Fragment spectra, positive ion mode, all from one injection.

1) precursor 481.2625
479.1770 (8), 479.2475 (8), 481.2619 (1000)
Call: Ion formula C20H42NaO11+; adduct and structure open. Another ion of the same compound would help confirm this. It comes off at 0.6 min.

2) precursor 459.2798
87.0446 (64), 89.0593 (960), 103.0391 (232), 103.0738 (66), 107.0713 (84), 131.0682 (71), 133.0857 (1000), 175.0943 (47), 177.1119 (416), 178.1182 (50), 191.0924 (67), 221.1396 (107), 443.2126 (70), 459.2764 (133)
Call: [M+H]+ of C20H42O11, probably decaethylene glycol, OCCOCCOCCOCCOCCOCCOCCOCCOCCOCCO. This scan alone may not settle the call. It comes off at 0.6 min.
Structure candidates for C20H42O11 [M+H]+, most likely first: decaethylene glycol, OCCOCCOCCOCCOCCOCCOCCOCCOCCOCCO 0.77; not listed 0.23
Fragment ions: 87.0446 C4H7O2+; 89.0593 C4H9O2+ (*CCOCCO); 103.0391 C4H7O3+; 133.0857 C6H13O3+ (*CCOCCOCCO); 177.1119 C8H17O4+ (*CCOCCOCCOCCO); 459.2764 C20H43O11+ (precursor)

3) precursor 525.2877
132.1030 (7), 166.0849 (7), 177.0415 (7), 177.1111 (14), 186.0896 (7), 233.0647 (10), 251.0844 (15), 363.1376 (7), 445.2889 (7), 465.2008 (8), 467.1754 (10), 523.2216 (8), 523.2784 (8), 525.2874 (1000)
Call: Ion formula C22H46NaO12+; adduct and structure open. Another ion of the same compound would help confirm this. It comes off at 0.7 min.

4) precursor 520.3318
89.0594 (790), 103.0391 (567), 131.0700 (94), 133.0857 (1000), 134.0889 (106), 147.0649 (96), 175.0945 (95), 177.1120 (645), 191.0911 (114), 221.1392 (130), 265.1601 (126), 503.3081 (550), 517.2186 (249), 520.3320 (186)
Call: [M+NH4]+ of C22H46O12, probably undecaethylene glycol, OCCOCCOCCOCCOCCOCCOCCOCCOCCOCCOCCO. Class: Organooxygen compounds. It comes off at 0.7 min.
Structure candidates for C22H46O12 [M+NH4]+, most likely first: undecaethylene glycol, OCCOCCOCCOCCOCCOCCOCCOCCOCCOCCOCCO 0.89; not listed 0.11
Fragment ions: 89.0594 C4H9O2+ (*CCOCCO); 103.0391 C4H7O3+; 131.0700 C6H11O3+; 133.0857 C6H13O3+ (*CCOCCOCCO); 147.0649 C6H11O4+; 177.1120 C8H17O4+ (*CCOCCOCCOCCO); 191.0911 C8H15O5+; 520.3320 C22H50NO12+ (precursor)

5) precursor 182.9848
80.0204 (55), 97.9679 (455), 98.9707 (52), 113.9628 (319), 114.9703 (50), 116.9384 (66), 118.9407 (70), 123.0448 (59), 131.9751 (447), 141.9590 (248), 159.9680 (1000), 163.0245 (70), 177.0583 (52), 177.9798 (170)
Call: Likely inorganic or metal-containing ion. It comes off at 0.8 min.

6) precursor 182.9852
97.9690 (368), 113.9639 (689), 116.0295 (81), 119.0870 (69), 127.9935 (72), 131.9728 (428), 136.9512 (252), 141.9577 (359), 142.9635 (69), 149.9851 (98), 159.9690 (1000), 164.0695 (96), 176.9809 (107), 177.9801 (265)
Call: Likely inorganic or metal-containing ion. It comes off at 0.8 min.

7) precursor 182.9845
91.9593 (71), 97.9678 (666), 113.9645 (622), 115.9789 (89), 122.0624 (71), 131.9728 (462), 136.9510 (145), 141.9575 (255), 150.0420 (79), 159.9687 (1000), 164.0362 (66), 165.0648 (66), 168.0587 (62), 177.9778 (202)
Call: Likely inorganic or metal-containing ion. It comes off at 0.9 min.

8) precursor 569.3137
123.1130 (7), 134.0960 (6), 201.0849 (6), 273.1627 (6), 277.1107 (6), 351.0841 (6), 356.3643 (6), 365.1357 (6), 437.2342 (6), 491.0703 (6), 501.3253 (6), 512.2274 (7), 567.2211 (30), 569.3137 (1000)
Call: Ion formula C24H50NaO13+; adduct and structure open. Another ion of the same compound would help confirm this. It comes off at 0.9 min.

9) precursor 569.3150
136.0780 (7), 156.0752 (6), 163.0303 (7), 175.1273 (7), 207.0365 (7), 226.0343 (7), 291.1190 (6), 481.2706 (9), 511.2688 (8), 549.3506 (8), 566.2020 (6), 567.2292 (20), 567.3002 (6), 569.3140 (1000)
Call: Ion formula C24H50NaO13+; adduct and structure open. Another ion of the same compound would help confirm this. It comes off at 0.9 min.

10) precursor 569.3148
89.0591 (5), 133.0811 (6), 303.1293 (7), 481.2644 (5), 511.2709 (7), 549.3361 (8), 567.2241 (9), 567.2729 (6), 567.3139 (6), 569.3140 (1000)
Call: Ion formula probably C24H50NaO13+. It comes off at 1.0 min.

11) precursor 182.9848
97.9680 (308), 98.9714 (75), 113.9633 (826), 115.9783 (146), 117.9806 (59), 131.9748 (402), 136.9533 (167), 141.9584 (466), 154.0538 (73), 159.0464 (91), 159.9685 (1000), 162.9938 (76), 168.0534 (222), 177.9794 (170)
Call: Likely inorganic or metal-containing ion. It comes off at 1.0 min.

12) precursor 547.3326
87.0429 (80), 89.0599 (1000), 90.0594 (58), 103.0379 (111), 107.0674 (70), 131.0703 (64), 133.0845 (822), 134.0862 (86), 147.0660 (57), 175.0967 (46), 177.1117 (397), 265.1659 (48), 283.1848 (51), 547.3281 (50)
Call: [M+H]+ of C24H50O13, probably dodecaethylene glycol, OCCOCCOCCOCCOCCOCCOCCOCCOCCOCCOCCOCCO. This scan alone may not settle the call. It comes off at 1.0 min.
Structure candidates for C24H50O13 [M+H]+, most likely first: dodecaethylene glycol, OCCOCCOCCOCCOCCOCCOCCOCCOCCOCCOCCOCCO 0.78; OCCOCCOCCOCCOCCOCCCCOCCOCCOCCOCCOCCOO 0.06; not listed 0.16
Fragment ions: 87.0429 C4H7O2+; 89.0599 C4H9O2+ (*CCOCCO); 103.0379 C4H7O3+; 131.0703 C6H11O3+; 175.0967 C8H15O4+; 177.1117 C8H17O4+ (*CCOCCOCCOCCO); 547.3281 C24H51O13+ (precursor)

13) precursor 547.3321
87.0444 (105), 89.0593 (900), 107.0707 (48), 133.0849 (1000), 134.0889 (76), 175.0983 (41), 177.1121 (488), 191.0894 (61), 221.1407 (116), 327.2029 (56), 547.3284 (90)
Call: Tentatively dodecaethylene glycol, OCCOCCOCCOCCOCCOCCOCCOCCOCCOCCOCCOCCO (C24H50O13, [M+H]+). Class: Organooxygen compounds. It comes off at 1.0 min.
Structure candidates for C24H50O13 [M+H]+, most likely first: dodecaethylene glycol, OCCOCCOCCOCCOCCOCCOCCOCCOCCOCCOCCOCCO 0.68; not listed 0.32
Fragment ions: 87.0444 C4H7O2+; 89.0593 C4H9O2+; 107.0707 C4H11O3+; 133.0849 C6H13O3+; 177.1121 C8H17O4+; 547.3284 C24H51O13+ (precursor)

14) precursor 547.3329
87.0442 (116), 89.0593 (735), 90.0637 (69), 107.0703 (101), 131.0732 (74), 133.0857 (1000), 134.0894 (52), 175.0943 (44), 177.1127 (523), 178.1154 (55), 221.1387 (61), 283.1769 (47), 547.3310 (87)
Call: Tentatively dodecaethylene glycol, OCCOCCOCCOCCOCCOCCOCCOCCOCCOCCOCCOCCO (C24H50O13, [M+H]+). It comes off at 1.0 min.
Structure candidates for C24H50O13 [M+H]+, most likely first: dodecaethylene glycol, OCCOCCOCCOCCOCCOCCOCCOCCOCCOCCOCCOCCO 0.69; not listed 0.31
Fragment ions: 87.0442 C4H7O2+; 89.0593 C4H9O2+; 107.0703 C4H11O3+; 133.0857 C6H13O3+; 177.1127 C8H17O4+; 221.1387 C10H21O5+; 547.3310 C24H51O13+ (precursor)

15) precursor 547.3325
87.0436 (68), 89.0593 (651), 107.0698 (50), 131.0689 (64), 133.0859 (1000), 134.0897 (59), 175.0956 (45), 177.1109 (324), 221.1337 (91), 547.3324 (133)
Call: Tentatively dodecaethylene glycol, OCCOCCOCCOCCOCCOCCOCCOCCOCCOCCOCCOCCO (C24H50O13, [M+H]+). It comes off at 1.1 min.
Structure candidates for C24H50O13 [M+H]+, most likely first: dodecaethylene glycol, OCCOCCOCCOCCOCCOCCOCCOCCOCCOCCOCCOCCO 0.69; not listed 0.31
Fragment ions: 87.0436 C4H7O2+; 89.0593 C4H9O2+; 107.0698 C4H11O3+; 133.0859 C6H13O3+; 175.0956 C8H15O4+; 177.1109 C8H17O4+; 547.3324 C24H51O13+ (precursor)

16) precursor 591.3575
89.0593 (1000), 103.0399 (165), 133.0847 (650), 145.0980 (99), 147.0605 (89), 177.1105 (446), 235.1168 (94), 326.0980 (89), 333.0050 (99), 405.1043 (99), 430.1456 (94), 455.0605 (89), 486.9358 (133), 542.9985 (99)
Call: [M+H]+ of C26H54O14, probably HO-PEG13-OH, OCCOCCOCCOCCOCCOCCOCCOCCOCCOCCOCCOCCOCCO. Class: Organooxygen compounds. It comes off at 1.3 min.
Structure candidates for C26H54O14 [M+H]+, most likely first: HO-PEG13-OH, OCCOCCOCCOCCOCCOCCOCCOCCOCCOCCOCCOCCOCCO 0.83; not listed 0.17
Fragment ions: 89.0593 C4H9O2+ (*CCOCCO); 133.0847 C6H13O3+ (*CCOCCOCCO); 235.1168 C10H19O6+

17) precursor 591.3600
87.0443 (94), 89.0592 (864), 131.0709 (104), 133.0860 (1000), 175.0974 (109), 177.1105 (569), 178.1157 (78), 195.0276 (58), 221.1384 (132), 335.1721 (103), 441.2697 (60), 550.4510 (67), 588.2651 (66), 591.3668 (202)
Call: [M+H]+ of C26H54O14, probably HO-PEG13-OH, OCCOCCOCCOCCOCCOCCOCCOCCOCCOCCOCCOCCOCCO. It comes off at 1.3 min.
Structure candidates for C26H54O14 [M+H]+, most likely first: HO-PEG13-OH, OCCOCCOCCOCCOCCOCCOCCOCCOCCOCCOCCOCCOCCO 0.88; not listed 0.12
Fragment ions: 87.0443 C4H7O2+; 89.0592 C4H9O2+ (*CCOCCO); 131.0709 C6H11O3+; 133.0860 C6H13O3+ (*CCOCCOCCO); 195.0276 C9H7O5+; 221.1384 C10H21O5+ (*CCOCCOCCOCCOCCO); 441.2697 C20H41O10+ (*CCOCCOCCOCCOCCOCCOCCOCCOCCOCCO)

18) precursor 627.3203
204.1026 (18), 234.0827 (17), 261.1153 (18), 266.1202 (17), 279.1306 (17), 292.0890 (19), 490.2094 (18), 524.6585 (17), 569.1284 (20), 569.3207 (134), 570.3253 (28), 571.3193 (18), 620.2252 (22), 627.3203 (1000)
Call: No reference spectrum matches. No confident formula. It comes off at 1.3 min.

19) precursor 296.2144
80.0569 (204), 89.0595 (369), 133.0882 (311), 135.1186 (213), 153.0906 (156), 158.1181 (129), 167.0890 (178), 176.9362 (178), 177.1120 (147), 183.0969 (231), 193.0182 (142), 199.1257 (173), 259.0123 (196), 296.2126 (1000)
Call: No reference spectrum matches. No confident formula. Small ions: 89.0595 C4H9O2+. Often a marker: 89.0595 (polyethylene glycol unit); isomers are possible. It comes off at 1.3 min.

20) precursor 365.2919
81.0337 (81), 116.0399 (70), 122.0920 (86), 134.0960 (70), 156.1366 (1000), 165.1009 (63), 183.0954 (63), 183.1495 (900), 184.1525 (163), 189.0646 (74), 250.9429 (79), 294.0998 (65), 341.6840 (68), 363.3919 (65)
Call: Ion formula probably C20H37N4O2+. This scan alone may not settle the call. It comes off at 1.4 min.
Fragment ions: 81.0337 C5H5O+; 122.0920 C3H12N3O2+; 134.0960 C9H12N+; 165.1009 C9H13N2O+; 183.1495 C10H19N2O+; 189.0646 C10H9N2O2+

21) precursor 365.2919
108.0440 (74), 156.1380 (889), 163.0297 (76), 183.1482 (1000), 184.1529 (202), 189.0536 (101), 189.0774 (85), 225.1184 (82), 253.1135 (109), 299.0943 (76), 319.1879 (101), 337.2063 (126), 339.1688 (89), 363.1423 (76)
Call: Ion formula C20H37N4O2+; adduct and structure open. This scan alone may not settle the call. It comes off at 1.4 min.
Fragment ions: 108.0440 C6H6NO+; 156.1380 C9H18NO+; 183.1482 C10H19N2O+

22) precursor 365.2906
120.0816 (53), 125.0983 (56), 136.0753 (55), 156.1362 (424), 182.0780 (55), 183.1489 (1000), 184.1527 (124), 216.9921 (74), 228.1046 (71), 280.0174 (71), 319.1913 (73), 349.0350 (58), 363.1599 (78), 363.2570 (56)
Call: Ion formula C20H37N4O2+; adduct and structure open. This scan alone may not settle the call. It comes off at 1.4 min.
Fragment ions: 136.0753 C8H10NO+; 183.1489 C10H19N2O+

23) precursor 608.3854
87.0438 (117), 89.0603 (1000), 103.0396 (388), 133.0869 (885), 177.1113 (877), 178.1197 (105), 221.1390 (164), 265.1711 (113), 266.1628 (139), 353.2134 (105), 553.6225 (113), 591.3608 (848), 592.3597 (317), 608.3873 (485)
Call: Best structure, with high confidence: HO-PEG13-OH, OCCOCCOCCOCCOCCOCCOCCOCCOCCOCCOCCOCCOCCO (C26H54O14, [M+NH4]+). This scan alone may not settle the call. It comes off at 1.4 min.
Structure candidates for C26H54O14 [M+NH4]+, most likely first: HO-PEG13-OH, OCCOCCOCCOCCOCCOCCOCCOCCOCCOCCOCCOCCOCCO 0.93; not listed 0.07
Fragment ions: 87.0438 C4H7O2+; 89.0603 C4H9O2+ (*CCOCCO); 103.0396 C4H7O3+; 177.1113 C8H17O4+ (*CCOCCOCCOCCO); 221.1390 C10H21O5+ (*CCOCCOCCOCCOCCO); 608.3873 C26H58NO14+ (precursor)

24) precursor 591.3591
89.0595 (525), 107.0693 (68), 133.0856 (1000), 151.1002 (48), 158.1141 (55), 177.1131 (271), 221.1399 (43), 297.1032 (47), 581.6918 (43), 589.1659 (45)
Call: [M+H]+ of C26H54O14, probably HO-PEG13-OH, OCCOCCOCCOCCOCCOCCOCCOCCOCCOCCOCCOCCOCCO. Class: Organooxygen compounds. It comes off at 1.4 min.
Structure candidates for C26H54O14 [M+H]+, most likely first: HO-PEG13-OH, OCCOCCOCCOCCOCCOCCOCCOCCOCCOCCOCCOCCOCCO 0.83; not listed 0.17
Fragment ions: 89.0595 C4H9O2+ (*CCOCCO); 107.0693 C4H11O3+ (*OCCOCCO); 133.0856 C6H13O3+ (*CCOCCOCCO)

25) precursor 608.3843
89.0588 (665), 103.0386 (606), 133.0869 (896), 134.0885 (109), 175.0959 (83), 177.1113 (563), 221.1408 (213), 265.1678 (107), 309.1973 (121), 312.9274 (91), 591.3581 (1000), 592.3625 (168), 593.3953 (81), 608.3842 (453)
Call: Ion formula probably C26H58NO14+. This scan alone may not settle the call. It comes off at 1.4 min.
Fragment ions: 89.0588 C4H9O2+; 103.0386 C4H7O3+; 175.0959 C8H15O4+; 177.1113 C8H17O4+; 221.1408 C13H19NO2+•; 265.1678 C15H23NO3+•; 591.3581 C26H55O14+ loss of NH3; 608.3842 C26H58NO14+ (precursor)

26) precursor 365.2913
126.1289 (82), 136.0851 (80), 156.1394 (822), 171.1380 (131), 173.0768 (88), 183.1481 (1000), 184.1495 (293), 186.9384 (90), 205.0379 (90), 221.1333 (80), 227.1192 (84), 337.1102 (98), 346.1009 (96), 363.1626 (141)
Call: Ion formula C20H37N4O2+; adduct and structure open. This scan alone may not settle the call. It comes off at 1.4 min.

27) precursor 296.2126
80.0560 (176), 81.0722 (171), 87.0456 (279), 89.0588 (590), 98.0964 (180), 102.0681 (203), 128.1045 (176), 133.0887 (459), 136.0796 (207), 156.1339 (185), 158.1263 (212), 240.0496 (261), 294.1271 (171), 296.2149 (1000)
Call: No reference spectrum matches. No confident formula. Small ions: 98.0964 C6H12N+, 89.0588 C4H9O2+. Often a marker: 89.0588 (polyethylene glycol unit); isomers are possible. It comes off at 1.4 min.

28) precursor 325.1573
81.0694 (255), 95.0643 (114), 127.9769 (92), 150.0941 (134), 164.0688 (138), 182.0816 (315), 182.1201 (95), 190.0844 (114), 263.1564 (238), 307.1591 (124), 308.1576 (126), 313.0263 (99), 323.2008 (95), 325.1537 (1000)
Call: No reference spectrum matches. No confident formula. Small ions: 81.0694 C6H9+. It comes off at 1.6 min.

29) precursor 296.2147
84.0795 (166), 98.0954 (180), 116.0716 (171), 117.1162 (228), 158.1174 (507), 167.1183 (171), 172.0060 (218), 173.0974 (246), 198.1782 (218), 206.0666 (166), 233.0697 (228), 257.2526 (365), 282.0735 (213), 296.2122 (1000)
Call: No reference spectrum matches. No confident formula. Small ions: 98.0954 C6H12N+. It comes off at 1.6 min.

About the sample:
Organism: Homo sapiens
MS platform: maXis
Extract: 90% ethanol
Material: feces (swab extract)
Title: AMG 500 09202016
Tags: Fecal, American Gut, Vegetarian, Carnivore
